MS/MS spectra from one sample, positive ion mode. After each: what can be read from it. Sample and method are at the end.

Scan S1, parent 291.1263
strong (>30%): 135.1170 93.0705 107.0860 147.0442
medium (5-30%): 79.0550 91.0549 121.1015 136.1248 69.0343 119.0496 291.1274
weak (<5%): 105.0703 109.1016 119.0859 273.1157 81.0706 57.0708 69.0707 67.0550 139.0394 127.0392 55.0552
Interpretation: Ranked ion formulas (unconfirmed): C13H23O5S+ 0.90; C16H20ClN2O+ 0.09. If right, neutral C13H22O5S, [M+H]+. If C13H23O5S+: assigned ions: 147.0442 C9H7O2+, 135.1170 C10H15+, 121.1015 C9H13+, 119.0496 C8H7O+, 107.0860 C8H11+, 105.0703 C8H9+, 93.0705 C7H9+, 91.0549 C7H7+, 79.0550 C6H7+, 69.0343 C4H5O+. CE 27.5.

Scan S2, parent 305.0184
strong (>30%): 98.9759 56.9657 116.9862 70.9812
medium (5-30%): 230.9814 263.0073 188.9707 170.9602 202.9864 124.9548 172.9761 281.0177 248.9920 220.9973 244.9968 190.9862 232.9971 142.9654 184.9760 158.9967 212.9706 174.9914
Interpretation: Likely calcium adduct ion: CaC9H13O9+. Confidence 0.79. CE 27.5.

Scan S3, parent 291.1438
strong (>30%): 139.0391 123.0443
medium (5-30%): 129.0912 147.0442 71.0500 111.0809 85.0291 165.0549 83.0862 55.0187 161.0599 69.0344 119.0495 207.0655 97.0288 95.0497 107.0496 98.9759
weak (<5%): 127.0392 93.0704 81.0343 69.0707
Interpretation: C13H23O7+; most likely C13H22O7 as [M+H]+. No structure assigned. Confidence 0.85. CE 27.5.
Assigned peaks: 207.0655: C11H11O4+ | 161.0599: C10H9O2+ | 147.0442: C9H7O2+ | 139.0391: C7H7O3+ | 129.0912: C7H13O2+ | 127.0392: C6H7O3+ | 123.0443: C7H7O2+ | 119.0495: C8H7O+ | 111.0809: C7H11O+ | 107.0496: C7H7O+ | 97.0288: C5H5O2+ | 95.0497: C6H7O+ | 93.0704: C7H9+ | 85.0291: C4H5O2+ | 83.0862: C6H11+ | 81.0343: C5H5O+ | 71.0500: C4H7O+ | 69.0707: C5H9+ | 69.0344: C4H5O+ | 55.0187: C3H3O+
Structure candidates for C13H22O7 [M+H]+, most likely first: C=CC(=O)CCCCOC1OC(CO)C(O)C(O)C1O, p=0.09 | CCCCC=CC(=O)OC1OC(CO)C(O)C(O)C1O (in silico), p=0.04 | none of these, p=0.87

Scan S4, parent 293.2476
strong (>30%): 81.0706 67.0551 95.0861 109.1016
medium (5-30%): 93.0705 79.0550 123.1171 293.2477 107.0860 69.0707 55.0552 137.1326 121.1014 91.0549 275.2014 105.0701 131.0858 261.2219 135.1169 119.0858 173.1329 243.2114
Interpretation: A weak lead: FA 18:3 methyl ester, C19H32O2, [M+H]+. Confidence 0.59. CE 27.5.
Assigned peaks: 293.2477: C19H33O2+ (precursor) | 261.2219: C18H29O+ | 243.2114: C18H27+ | 137.1326: C10H17+ | 135.1169: C10H15+ | 131.0858: C10H11+ | 123.1171: C9H15+ | 121.1014: C9H13+ | 119.0858: C9H11+ | 109.1016: C8H13+ | 107.0860: C8H11+ | 105.0701: C8H9+ | 95.0861: C7H11+ | 93.0705: C7H9+ | 91.0549: C7H7+ | 81.0706: C6H9+ | 79.0550: C6H7+ | 69.0707: C5H9+ | 67.0551: C5H7+ | 55.0552: C4H7+

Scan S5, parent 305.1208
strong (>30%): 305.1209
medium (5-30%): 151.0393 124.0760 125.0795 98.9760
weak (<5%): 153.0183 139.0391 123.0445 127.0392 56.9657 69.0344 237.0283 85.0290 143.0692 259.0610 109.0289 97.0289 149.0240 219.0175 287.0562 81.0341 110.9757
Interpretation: Losses from the precursor: C6H10O5 to 143.0692. Fragments with one fitting formula: 139.0391 C7H7O3+, 127.0392 C6H7O3+, 124.0760 C7H10NO+, 123.0445 C7H7O2+, 109.0289 C6H5O2+, 97.0289 C5H5O2+, 85.0290 C4H5O2+, 81.0341 C5H5O+, 69.0344 C4H5O+. CE 27.5.

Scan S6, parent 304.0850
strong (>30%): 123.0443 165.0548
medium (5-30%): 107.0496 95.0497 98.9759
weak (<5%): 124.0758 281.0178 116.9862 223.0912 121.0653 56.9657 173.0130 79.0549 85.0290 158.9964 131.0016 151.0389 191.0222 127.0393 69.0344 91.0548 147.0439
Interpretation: Tentative composition C12H18NO6S+. Confidence 0.83. CE 27.5.
Assigned peaks: 165.0548: C9H9O3+ | 123.0443: C7H7O2+ | 107.0496: C7H7O+ | 95.0497: C6H7O+

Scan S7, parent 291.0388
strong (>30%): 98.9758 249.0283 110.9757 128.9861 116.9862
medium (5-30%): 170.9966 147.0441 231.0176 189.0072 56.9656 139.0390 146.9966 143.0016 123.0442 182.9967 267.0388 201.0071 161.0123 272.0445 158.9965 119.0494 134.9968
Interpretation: Likely calcium adduct ion: CaC9H15O8+. Confidence 0.79. CE 27.5.

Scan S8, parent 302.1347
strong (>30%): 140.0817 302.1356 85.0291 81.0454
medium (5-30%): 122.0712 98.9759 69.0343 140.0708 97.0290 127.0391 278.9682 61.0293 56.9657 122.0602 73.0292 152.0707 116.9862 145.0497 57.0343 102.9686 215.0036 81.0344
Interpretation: C12H20N3O6+; most likely C12H19N3O6 as [M+H]+. No structure assigned. Confidence 0.76. CE 27.5.
Assigned peaks: 302.1356: C12H20N3O6+ (precursor) | 152.0707: C8H10NO2+ | 145.0497: C6H9O4+ | 140.0817: C6H10N3O+ | 140.0708: C7H10NO2+ | 127.0391: C6H7O3+ | 122.0712: C6H8N3+ | 122.0602: C7H8NO+ | 97.0290: C5H5O2+ | 85.0291: C4H5O2+ | 81.0454: C4H5N2+ | 81.0344: C5H5O+ | 73.0292: C3H5O2+ | 69.0343: C4H5O+ | 61.0293: C2H5O2+ | 57.0343: C3H5O+

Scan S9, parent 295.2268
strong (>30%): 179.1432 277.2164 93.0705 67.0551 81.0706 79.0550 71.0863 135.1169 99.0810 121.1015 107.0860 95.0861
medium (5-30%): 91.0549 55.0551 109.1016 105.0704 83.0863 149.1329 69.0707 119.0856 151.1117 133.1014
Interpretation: A weak lead: FA 18:3;O, C18H30O3, [M+H]+. Confidence 0.54. CE 27.5.
Assigned peaks: 277.2164: C18H29O2+ | 179.1432: C12H19O+ | 151.1117: C10H15O+ | 149.1329: C11H17+ | 135.1169: C10H15+ | 133.1014: C10H13+ | 121.1015: C9H13+ | 119.0856: C9H11+ | 109.1016: C8H13+ | 107.0860: C8H11+ | 105.0704: C8H9+ | 99.0810: C6H11O+ | 95.0861: C7H11+ | 93.0705: C7H9+ | 91.0549: C7H7+ | 83.0863: C6H11+ | 81.0706: C6H9+ | 79.0550: C6H7+ | 71.0863: C5H11+ | 69.0707: C5H9+ | 67.0551: C5H7+ | 55.0551: C4H7+

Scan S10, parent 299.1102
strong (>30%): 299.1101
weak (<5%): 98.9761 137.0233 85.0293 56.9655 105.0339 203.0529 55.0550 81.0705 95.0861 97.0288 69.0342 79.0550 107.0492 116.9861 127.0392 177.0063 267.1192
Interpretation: Tentative composition C12H20NaO7+. Confidence 0.61. CE 27.5.
Assigned peaks: 299.1101: C12H20NaO7+ (precursor) | 203.0529: C6H12NaO6+ | 137.0233: C7H5O3+ | 127.0392: C6H7O3+ | 107.0492: C7H7O+ | 105.0339: C7H5O+ | 97.0288: C5H5O2+ | 95.0861: C7H11+ | 85.0293: C4H5O2+ | 81.0705: C6H9+ | 79.0550: C6H7+ | 69.0342: C4H5O+ | 55.0550: C4H7+

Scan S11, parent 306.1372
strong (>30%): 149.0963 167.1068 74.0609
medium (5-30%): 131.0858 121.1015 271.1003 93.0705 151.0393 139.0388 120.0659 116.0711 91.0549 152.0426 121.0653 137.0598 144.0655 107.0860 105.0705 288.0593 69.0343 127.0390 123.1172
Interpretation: Tentative composition C13H24NO5S+. Confidence 0.52. CE 27.5.
Assigned peaks: 271.1003: C13H19O4S+ | 167.1068: C10H15O2+ | 151.0393: C8H7O3+ | 149.0963: C10H13O+ | 144.0655: C6H10NO3+ | 139.0388: C7H7O3+ | 137.0598: C8H9O2+ | 131.0858: C10H11+ | 127.0390: C6H7O3+ | 123.1172: C9H15+ | 121.1015: C9H13+ | 121.0653: C8H9O+ | 120.0659: C4H10NO3+ | 116.0711: C5H10NO2+ | 107.0860: C8H11+ | 105.0705: C8H9+ | 93.0705: C7H9+ | 91.0549: C7H7+ | 74.0609: C3H8NO+ | 69.0343: C4H5O+

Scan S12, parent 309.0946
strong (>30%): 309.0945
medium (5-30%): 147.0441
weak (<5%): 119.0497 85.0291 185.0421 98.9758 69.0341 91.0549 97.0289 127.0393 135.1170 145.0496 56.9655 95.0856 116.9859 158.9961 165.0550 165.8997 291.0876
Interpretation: Ranked ion formulas (unconfirmed): C13H18NaO7+ 0.83. If right, neutral C13H18O7, [M+Na]+. If C13H18NaO7+: assigned ions: 185.0421 C6H10NaO5+, 147.0441 C9H7O2+, 145.0496 C6H9O4+, 135.1170 C10H15+, 127.0393 C6H7O3+, 119.0497 C8H7O+, 97.0289 C5H5O2+, 91.0549 C7H7+, 85.0291 C4H5O2+, 69.0341 C4H5O+. CE 27.5.

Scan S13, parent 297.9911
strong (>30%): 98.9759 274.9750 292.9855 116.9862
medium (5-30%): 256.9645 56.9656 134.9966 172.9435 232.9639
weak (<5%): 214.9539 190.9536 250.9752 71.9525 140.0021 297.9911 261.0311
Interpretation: Reads as inorganic or metal-containing ion. Confidence 0.80. CE 27.5.

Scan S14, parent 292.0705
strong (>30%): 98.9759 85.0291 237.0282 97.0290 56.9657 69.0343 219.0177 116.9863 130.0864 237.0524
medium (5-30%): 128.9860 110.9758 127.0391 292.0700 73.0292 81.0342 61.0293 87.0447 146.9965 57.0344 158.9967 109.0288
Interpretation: Fragments with one fitting formula: 130.0864 C6H12NO2+, 127.0391 C6H7O3+, 109.0288 C6H5O2+, 97.0290 C5H5O2+, 87.0447 C4H7O2+, 85.0291 C4H5O2+, 81.0342 C5H5O+, 73.0292 C3H5O2+, 69.0343 C4H5O+, 57.0344 C3H5O+. CE 27.5.

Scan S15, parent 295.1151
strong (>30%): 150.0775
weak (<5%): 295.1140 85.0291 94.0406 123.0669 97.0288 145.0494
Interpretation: C11H15N6O4+; most likely C11H14N6O4 as [M+H]+. No structure assigned. Likely class: Purine nucleosides. Confidence 0.89. CE 27.5.
Assigned peaks: 295.1140: C11H15N6O4+ (precursor) | 150.0775: C6H8N5+ | 85.0291: C4H5O2+
Structure candidates for C11H14N6O4 [M+H]+, most likely first: CNc1ncnc2c1ncn2C1OC(C(N)=O)C(O)C1O, p=0.27 | CNc1ncnc2c1ncn2C1OC(CN=O)C(O)C1O (in silico), p=0.03 | none of these, p=0.70

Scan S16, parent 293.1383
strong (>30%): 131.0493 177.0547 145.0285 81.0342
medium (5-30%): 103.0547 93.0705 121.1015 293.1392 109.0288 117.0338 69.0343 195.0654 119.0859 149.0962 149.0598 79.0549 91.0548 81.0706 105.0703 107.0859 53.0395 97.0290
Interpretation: C16H21O5+; most likely C16H20O5 as [M+H]+. No structure assigned. Confidence 0.84. CE 27.5.
Assigned peaks: 293.1392: C16H21O5+ (precursor) | 195.0654: C10H11O4+ | 177.0547: C10H9O3+ | 149.0962: C10H13O+ | 149.0598: C9H9O2+ | 145.0285: C9H5O2+ | 131.0493: C9H7O+ | 121.1015: C9H13+ | 119.0859: C9H11+ | 117.0338: C8H5O+ | 109.0288: C6H5O2+ | 107.0859: C8H11+ | 105.0703: C8H9+ | 103.0547: C8H7+ | 97.0290: C5H5O2+ | 93.0705: C7H9+ | 91.0548: C7H7+ | 81.0706: C6H9+ | 81.0342: C5H5O+ | 79.0549: C6H7+ | 69.0343: C4H5O+ | 53.0395: C4H5+

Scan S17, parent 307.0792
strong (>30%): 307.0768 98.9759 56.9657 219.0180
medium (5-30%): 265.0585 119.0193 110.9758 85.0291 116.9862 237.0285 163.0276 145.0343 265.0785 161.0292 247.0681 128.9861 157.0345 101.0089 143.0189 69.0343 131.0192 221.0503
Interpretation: Likely calcium adduct ion: CaC7H20N2O7Na+. Confidence 0.51. CE 27.5.

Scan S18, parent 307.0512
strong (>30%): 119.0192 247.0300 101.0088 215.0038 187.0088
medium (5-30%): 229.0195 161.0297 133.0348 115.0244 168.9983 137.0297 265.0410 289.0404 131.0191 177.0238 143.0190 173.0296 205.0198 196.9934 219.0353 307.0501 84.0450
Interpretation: Losses from the precursor: H2O to 289.0404, C2H2O to 265.0410, C2H4O2 to 247.0300, C6H8O6 to 131.0191. Fragments with one fitting formula: 84.0450 C4H6NO+. CE 27.5.

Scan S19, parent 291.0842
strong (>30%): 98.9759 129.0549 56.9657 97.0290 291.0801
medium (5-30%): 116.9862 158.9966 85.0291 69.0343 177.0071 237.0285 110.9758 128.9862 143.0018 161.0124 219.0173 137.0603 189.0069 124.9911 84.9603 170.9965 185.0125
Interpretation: Likely calcium adduct ion: CaC7H20N2O6Na+. Confidence 0.57. CE 27.5.

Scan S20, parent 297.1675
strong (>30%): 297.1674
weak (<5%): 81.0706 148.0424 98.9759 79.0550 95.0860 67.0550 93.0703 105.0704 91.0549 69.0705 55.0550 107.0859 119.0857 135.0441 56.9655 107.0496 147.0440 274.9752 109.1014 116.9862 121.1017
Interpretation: Fragments with one fitting formula: 121.1017 C9H13+, 119.0857 C9H11+, 109.1014 C8H13+, 107.0859 C8H11+, 105.0704 C8H9+, 95.0860 C7H11+, 93.0703 C7H9+, 91.0549 C7H7+, 81.0706 C6H9+, 79.0550 C6H7+, 69.0705 C5H9+, 67.0550 C5H7+, 55.0550 C4H7+. Commonly read as 91.0549 (benzyl or tropylium), though other structures fit. CE 27.5.

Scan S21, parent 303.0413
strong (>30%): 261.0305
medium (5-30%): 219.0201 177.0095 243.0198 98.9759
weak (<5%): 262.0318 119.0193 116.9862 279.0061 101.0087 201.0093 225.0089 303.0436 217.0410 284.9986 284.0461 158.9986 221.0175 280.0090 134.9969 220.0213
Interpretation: Ranked ion formulas (unconfirmed): C12H12N2NaO4S+ 0.15. Losses from the precursor: C2H2O to 261.0305, C2H4O2 to 243.0198. CE 27.5.

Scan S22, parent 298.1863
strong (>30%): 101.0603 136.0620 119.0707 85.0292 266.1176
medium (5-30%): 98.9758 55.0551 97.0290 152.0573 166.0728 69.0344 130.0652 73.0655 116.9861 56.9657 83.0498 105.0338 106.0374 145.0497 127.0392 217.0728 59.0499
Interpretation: Fragments with one fitting formula: 166.0728 C6H8N5O+, 136.0620 C5H6N5+, 119.0707 C5H11O3+, 97.0290 C5H5O2+, 85.0292 C4H5O2+, 83.0498 C5H7O+, 73.0655 C4H9O+, 69.0344 C4H5O+, 59.0499 C3H7O+. Commonly read as 136.0620 (protonated adenine), though other structures fit. CE 27.5.

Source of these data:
Source given for the study: Salix chienii
Mass spectrometer: Q Exactive
Data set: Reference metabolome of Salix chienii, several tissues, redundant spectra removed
